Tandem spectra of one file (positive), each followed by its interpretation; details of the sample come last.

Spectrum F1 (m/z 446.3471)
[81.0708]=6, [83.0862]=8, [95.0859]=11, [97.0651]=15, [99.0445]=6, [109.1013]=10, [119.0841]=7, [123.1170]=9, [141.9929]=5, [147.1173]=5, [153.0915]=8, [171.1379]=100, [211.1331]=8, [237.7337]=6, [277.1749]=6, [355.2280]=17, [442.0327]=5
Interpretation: Ion C24H48NO6+, likely [M+NH4]+ of C24H44O6; structure open. Likely class: Fatty Acyls. Eluted at 664 s.
Peaks: 81.0708 C6H9+; 83.0862 C6H11+; 95.0859 C7H11+; 97.0651 C6H9O+; 99.0445 C5H7O2+; 109.1013 C8H13+; 123.1170 C9H15+; 147.1173 C11H15+; 153.0915 C9H13O2+; 171.1379 C10H19O2+; 211.1331 C12H19O3+
Ranked candidates for C24H44O6 [M+NH4]+: Stearolac, CCCCCCCCCCCCCCCCCC(=O)OC(C)C(=O)OC(C)C(=O)O: 0.41; something else: 0.59

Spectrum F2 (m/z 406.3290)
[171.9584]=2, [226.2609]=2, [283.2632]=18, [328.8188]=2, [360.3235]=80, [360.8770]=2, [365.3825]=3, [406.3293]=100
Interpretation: Tentative composition C23H45NNaO3+. Eluted at 687 s.

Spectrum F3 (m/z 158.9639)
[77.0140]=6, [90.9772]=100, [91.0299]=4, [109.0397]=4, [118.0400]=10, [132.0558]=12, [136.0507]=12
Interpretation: Formula: undetermined. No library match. Eluted at 762 s.

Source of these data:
Instrument: Q Exactive
Method: positive mode
Run type: blank
Dataset: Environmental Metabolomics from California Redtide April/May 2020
